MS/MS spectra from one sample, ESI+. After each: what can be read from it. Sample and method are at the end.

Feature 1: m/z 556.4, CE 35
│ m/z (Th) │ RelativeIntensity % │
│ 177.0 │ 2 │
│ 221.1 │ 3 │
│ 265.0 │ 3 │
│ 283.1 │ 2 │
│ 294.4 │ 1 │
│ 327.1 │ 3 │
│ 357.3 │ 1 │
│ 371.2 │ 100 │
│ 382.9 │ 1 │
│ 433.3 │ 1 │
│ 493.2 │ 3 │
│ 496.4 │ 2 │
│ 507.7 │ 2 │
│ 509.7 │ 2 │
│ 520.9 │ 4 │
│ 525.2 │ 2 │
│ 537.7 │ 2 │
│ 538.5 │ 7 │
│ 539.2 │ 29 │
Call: Ion formula probably C28H62NO9+. The call may need more than this one scan. Elutes at 98.0 min.

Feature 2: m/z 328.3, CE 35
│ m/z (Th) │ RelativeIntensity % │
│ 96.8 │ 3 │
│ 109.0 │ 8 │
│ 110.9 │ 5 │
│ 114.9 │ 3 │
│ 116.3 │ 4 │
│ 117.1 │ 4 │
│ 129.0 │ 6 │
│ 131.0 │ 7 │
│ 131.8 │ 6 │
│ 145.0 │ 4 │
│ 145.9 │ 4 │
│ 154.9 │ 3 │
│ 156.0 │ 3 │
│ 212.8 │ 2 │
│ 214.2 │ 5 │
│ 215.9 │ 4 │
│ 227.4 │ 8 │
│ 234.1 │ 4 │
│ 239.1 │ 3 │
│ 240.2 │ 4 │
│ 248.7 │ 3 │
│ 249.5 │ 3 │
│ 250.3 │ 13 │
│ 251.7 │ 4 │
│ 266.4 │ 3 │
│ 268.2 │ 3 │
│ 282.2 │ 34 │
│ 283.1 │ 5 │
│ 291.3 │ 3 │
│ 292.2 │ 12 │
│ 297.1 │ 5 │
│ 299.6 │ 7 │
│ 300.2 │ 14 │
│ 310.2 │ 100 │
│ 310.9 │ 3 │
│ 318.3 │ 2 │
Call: Ion formula probably C19H38NO3+. The call may need more than this one scan. Elutes at 100.9 min.

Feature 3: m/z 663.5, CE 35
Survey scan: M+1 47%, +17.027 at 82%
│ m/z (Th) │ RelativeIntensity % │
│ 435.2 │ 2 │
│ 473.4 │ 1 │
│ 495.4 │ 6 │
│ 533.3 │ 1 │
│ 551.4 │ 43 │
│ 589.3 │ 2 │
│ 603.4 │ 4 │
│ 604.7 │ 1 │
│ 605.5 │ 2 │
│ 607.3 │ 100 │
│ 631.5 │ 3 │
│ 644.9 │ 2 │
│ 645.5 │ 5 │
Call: Ion formula probably C42H64O4P+. The call may need more than this one scan. Elutes at 104.6 min.

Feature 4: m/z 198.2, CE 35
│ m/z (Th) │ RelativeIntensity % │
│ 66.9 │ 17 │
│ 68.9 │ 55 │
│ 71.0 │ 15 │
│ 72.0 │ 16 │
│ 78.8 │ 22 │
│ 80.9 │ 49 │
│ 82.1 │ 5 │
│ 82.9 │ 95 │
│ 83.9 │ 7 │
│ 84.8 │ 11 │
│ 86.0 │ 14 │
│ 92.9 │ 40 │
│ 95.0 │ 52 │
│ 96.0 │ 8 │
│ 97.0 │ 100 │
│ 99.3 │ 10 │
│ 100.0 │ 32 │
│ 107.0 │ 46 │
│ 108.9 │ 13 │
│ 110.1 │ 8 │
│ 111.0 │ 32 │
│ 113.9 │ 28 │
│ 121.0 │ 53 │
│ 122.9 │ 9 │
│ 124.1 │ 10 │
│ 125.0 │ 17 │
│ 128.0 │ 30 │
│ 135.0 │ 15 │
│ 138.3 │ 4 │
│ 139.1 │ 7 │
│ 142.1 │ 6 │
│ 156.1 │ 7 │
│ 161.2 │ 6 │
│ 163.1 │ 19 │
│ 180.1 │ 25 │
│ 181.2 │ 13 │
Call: Ion formula probably C12H24NO+. The call may need more than this one scan. Elutes at 98.5 min.

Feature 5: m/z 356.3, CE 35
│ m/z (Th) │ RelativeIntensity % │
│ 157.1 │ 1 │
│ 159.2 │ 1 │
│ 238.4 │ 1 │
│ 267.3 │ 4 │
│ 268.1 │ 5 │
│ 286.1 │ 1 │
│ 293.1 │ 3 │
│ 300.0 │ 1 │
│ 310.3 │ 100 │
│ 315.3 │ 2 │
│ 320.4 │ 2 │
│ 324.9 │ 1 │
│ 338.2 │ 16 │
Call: Ion formula probably C21H42NO3+. The call may need more than this one scan. Confidence 0.59. Elutes at 103.6 min.

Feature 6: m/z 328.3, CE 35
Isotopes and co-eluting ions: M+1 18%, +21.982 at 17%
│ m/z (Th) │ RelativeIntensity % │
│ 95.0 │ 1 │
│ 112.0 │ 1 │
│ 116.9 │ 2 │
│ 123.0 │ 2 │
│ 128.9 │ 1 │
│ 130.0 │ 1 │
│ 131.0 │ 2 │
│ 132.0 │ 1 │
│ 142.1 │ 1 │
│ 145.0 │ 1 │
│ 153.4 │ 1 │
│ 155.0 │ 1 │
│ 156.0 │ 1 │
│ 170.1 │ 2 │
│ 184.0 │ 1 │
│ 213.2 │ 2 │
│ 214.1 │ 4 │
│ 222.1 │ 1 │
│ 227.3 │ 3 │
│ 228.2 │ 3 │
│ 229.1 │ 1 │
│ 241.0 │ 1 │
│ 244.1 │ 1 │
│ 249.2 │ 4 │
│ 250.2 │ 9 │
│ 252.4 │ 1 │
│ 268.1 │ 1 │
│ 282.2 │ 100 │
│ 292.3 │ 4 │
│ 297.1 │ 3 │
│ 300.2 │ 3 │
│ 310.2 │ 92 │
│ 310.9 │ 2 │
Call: Ion formula probably C19H38NO3+. The call may need more than this one scan. Elutes at 99.4 min.

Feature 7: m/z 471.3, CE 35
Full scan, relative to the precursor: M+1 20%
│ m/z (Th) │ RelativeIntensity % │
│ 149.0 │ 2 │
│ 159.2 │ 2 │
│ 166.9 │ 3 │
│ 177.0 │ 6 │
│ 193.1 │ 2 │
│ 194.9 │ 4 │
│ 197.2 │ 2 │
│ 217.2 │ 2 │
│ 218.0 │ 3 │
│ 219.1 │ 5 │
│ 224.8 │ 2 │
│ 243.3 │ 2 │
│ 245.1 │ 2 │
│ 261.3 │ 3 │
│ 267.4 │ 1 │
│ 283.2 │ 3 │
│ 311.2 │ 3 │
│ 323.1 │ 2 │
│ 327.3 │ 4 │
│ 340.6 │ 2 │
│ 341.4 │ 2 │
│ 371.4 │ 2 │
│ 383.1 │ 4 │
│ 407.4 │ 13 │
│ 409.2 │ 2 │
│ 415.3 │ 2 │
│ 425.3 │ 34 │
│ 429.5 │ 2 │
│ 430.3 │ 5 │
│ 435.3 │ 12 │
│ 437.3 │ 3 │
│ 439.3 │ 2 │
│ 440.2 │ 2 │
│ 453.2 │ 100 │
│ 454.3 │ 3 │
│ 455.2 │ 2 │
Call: Ion formula probably C30H47O4+. The call may need more than this one scan. Elutes at 100.8 min.

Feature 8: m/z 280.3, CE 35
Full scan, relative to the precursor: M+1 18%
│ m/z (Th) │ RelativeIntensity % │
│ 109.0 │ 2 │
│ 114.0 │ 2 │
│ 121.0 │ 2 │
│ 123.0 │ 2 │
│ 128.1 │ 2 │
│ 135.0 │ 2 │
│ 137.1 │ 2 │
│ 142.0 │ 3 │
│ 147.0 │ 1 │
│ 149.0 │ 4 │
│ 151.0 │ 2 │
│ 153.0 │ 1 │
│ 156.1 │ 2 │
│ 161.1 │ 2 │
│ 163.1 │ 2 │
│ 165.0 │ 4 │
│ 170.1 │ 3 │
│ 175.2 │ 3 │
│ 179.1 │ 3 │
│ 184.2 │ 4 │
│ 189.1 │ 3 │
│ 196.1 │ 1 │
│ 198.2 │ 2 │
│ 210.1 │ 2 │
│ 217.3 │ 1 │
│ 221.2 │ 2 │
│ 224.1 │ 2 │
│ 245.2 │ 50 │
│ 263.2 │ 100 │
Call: Ion formula probably C18H34NO+. The call may need more than this one scan. Elutes at 101.2 min.

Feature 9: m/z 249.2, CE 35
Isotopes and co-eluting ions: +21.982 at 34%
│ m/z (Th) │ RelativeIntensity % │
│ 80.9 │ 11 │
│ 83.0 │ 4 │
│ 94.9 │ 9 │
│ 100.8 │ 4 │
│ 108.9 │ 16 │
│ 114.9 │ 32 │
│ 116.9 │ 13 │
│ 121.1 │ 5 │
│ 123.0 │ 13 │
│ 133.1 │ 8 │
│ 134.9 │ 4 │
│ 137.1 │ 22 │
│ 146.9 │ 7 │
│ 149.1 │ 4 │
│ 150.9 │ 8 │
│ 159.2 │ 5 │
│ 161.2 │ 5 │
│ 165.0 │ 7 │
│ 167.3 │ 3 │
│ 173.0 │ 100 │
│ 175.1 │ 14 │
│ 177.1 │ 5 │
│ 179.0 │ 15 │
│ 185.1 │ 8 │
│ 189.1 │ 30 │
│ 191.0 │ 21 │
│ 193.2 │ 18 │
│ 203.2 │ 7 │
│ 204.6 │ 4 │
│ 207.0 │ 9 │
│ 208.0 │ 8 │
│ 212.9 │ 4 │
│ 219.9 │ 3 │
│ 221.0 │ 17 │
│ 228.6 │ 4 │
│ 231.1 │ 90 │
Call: Ion formula probably C13H29O4+. The call may need more than this one scan. Elutes at 100.2 min.

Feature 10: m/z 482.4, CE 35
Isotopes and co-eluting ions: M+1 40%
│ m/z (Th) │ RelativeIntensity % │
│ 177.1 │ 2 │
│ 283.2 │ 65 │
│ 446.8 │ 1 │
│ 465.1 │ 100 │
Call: Ion formula probably C25H56NO7+. The call may need more than this one scan. Elutes at 101.8 min.

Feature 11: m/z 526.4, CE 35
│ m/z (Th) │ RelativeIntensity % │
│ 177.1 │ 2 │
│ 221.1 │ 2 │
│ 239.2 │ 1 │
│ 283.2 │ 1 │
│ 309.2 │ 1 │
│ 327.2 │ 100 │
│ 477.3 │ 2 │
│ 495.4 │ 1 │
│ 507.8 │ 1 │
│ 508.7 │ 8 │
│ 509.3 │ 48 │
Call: Ion formula probably C27H60NO8+. The call may need more than this one scan. Confidence 0.63. Elutes at 101.0 min.

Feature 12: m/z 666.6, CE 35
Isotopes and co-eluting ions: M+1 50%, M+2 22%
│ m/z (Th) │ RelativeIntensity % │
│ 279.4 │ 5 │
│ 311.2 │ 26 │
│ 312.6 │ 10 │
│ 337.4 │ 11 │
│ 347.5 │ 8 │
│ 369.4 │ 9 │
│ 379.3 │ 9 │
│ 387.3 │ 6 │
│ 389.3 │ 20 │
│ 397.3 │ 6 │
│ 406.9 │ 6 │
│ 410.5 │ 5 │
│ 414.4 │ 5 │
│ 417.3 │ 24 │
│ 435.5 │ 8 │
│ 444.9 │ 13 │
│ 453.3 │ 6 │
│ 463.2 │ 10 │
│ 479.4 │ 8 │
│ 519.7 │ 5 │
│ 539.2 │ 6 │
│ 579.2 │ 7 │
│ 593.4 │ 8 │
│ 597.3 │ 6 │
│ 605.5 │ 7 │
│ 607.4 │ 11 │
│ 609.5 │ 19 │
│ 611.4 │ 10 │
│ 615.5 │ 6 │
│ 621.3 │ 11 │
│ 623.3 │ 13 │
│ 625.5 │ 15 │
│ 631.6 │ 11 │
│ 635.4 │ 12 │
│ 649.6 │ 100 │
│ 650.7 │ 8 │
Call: Ion formula probably C41H80NO5+. The call may need more than this one scan. Elutes at 100.9 min.

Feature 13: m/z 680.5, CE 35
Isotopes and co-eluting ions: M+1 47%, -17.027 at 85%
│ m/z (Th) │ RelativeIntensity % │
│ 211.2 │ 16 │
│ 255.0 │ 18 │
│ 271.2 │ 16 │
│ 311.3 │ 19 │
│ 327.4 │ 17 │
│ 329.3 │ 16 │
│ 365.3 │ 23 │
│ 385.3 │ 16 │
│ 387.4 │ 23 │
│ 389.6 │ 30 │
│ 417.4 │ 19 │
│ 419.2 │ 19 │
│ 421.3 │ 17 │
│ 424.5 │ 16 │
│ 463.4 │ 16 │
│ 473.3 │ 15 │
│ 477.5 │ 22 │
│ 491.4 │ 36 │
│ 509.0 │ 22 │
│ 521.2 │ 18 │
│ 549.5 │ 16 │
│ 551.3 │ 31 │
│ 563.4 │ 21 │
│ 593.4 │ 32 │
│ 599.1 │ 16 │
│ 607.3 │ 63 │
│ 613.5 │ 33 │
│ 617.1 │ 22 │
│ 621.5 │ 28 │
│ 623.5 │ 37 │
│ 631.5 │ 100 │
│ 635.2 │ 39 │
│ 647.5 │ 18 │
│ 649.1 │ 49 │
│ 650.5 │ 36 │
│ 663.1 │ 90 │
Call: Ion formula probably C42H67NO4P+. The call may need more than this one scan. Elutes at 104.9 min.

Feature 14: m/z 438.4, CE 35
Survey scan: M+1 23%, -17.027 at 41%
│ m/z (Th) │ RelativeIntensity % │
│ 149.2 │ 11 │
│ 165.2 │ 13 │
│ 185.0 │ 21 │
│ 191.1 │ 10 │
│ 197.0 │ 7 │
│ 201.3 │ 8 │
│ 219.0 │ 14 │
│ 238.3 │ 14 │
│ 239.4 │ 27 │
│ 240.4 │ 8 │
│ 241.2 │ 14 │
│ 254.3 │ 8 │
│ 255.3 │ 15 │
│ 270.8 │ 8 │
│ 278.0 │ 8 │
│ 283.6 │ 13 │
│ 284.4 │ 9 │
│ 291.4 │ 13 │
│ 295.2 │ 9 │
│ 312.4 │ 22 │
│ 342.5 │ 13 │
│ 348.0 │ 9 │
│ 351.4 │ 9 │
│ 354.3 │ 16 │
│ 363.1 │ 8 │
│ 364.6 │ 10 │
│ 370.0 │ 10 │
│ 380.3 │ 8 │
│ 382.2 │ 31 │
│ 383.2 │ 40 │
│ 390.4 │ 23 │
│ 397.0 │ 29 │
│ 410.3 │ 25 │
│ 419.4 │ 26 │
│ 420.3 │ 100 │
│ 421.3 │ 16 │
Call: Ion formula probably C23H52NO6+. The call may need more than this one scan. Elutes at 101.9 min.

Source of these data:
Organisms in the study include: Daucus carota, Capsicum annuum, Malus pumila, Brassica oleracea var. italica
MS platform: LTQ-FT (Thermo Fisher Scientific)
Sample: isolate: KDRI2022_SE62_KP001; organism: Malus pumila; tissue: fruit
Title: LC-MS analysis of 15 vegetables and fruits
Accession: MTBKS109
